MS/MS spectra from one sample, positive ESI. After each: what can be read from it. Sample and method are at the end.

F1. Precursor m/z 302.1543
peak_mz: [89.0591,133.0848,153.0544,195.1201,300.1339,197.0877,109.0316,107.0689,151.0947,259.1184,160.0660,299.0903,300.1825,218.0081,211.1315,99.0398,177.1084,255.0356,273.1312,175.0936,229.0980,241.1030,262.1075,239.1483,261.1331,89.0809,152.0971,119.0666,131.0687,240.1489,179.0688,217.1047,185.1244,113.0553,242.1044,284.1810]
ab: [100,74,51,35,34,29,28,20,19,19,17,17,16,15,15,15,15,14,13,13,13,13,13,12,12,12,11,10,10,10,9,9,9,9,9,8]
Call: Fragments with one fitting formula: 107.0689 C4H11O3+, 89.0591 C4H9O2+. Possible markers: 89.0591 (polyethylene glycol unit). RT = 2.8 min

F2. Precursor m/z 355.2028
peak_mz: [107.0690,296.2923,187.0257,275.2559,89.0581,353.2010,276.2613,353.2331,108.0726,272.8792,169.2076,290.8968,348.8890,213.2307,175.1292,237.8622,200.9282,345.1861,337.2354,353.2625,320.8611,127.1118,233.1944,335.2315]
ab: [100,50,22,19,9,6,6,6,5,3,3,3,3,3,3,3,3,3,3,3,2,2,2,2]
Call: Fragments with one fitting formula: 107.0690 C4H11O3+, 89.0581 C4H9O2+. RT = 5.9 min

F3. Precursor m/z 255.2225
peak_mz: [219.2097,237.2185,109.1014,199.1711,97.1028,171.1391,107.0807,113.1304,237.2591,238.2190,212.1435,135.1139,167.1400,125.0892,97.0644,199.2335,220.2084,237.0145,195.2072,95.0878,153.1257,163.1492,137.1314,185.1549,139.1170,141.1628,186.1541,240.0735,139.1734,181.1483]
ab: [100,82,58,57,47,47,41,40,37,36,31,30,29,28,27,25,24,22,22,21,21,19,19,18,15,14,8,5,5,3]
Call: No annotation. RT = 6.0 min

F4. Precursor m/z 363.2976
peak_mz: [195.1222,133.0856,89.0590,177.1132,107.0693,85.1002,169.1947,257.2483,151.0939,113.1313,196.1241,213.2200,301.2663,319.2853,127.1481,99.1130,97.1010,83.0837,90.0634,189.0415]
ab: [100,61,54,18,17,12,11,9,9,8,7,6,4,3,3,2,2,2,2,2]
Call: Fragments with one fitting formula: 169.1947 C12H25+, 113.1313 C8H17+, 107.0693 C4H11O3+, 89.0590 C4H9O2+, 85.1002 C6H13+. Possible markers: 89.0590 (polyethylene glycol unit). RT = 6.7 min

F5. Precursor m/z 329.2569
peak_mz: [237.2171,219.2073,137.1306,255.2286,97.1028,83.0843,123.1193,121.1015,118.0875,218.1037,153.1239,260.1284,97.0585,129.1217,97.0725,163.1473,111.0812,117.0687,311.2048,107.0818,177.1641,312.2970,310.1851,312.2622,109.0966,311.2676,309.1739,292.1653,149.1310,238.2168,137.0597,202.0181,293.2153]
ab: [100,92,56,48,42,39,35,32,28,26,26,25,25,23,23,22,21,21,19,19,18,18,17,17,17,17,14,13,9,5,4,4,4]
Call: Fragments with one fitting formula: 118.0875 C5H12NO2+, 97.1028 C7H13+, 83.0843 C6H11+. RT = 6.7 min

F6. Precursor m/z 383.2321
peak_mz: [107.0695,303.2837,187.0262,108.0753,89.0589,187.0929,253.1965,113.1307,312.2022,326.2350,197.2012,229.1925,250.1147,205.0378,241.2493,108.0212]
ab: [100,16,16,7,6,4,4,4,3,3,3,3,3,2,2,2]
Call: Fragments with one fitting formula: 107.0695 C4H11O3+, 89.0589 C4H9O2+. RT = 6.8 min

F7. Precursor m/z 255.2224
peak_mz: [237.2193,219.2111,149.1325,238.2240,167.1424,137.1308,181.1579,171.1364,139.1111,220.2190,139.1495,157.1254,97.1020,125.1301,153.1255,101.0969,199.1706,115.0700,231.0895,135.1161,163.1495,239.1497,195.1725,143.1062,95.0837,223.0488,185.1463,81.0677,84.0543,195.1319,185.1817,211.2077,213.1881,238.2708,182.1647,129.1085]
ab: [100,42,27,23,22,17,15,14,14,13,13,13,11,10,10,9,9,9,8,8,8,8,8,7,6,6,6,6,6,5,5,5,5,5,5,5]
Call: No annotation. RT = 7.1 min

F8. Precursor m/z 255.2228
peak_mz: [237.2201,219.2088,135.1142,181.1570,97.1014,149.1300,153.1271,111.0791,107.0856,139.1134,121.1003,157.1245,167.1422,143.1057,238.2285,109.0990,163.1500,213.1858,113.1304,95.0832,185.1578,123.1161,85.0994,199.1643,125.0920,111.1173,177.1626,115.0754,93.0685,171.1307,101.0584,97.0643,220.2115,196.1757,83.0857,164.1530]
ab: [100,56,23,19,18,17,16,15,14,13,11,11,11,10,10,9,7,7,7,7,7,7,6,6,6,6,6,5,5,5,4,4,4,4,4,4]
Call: Unassigned. RT = 7.2 min

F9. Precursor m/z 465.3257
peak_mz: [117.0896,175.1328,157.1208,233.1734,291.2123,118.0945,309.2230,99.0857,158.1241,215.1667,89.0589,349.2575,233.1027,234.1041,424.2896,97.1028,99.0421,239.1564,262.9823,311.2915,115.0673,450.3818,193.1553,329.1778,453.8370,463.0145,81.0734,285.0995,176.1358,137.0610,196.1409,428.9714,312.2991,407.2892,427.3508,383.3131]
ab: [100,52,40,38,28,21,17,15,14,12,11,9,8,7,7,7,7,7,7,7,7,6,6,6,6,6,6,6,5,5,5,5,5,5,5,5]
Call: Fragments with one fitting formula: 97.1028 C7H13+, 89.0589 C4H9O2+. RT = 7.4 min

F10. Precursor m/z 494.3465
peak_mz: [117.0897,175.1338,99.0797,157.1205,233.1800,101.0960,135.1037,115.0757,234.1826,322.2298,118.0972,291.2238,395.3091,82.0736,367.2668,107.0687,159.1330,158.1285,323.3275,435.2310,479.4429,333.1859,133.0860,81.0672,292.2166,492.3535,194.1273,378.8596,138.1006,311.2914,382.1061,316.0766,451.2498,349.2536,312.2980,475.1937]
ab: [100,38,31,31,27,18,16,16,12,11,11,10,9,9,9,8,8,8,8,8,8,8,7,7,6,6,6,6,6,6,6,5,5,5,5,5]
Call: Fragments with one fitting formula: 118.0972 C4H12N3O+, 107.0687 C4H11O3+. RT = 7.7 min

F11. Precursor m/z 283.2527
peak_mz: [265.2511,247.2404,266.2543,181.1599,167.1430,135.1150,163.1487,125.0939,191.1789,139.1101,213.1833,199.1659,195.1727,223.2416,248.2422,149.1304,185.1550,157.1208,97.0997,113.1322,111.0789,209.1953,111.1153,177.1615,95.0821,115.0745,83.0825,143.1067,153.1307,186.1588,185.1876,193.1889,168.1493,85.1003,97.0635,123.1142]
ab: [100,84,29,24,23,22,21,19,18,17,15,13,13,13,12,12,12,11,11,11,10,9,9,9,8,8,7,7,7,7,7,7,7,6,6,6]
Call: No annotation. RT = 7.7 min

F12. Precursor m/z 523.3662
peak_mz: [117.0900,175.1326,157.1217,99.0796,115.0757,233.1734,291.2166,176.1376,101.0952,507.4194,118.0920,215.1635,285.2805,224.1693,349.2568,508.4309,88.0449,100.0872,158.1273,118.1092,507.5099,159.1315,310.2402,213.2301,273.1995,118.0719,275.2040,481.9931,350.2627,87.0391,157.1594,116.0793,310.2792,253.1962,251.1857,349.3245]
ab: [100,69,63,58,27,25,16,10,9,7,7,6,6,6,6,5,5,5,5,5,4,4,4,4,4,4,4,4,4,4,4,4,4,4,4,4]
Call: Tentative composition C28H52NaO7+. RT = 7.8 min.
Fragment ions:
  349.2568 C18H37O6+
  291.2166 C15H31O5+
  285.2805 C18H37O2+
  275.2040 C18H27O2+
  233.1734 C12H25O4+
  215.1635 C12H23O3+
  175.1326 C9H19O3+
  157.1594 C10H21O+
  157.1217 C9H17O2+
  117.0900 C6H13O2+
  115.0757 C6H11O2+
  101.0952 C6H13O+
  99.0796 C6H11O+

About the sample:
Organism or sample type: Homo sapiens
Acquired on: maXis
Extract: ethanol-water 1:1
Method: C18 reverse phase, ESI positive, maXis
Material: facial skin swab
Clinical group: healthy
Title: Shiseido skin samples
Tags: skin, beauty products
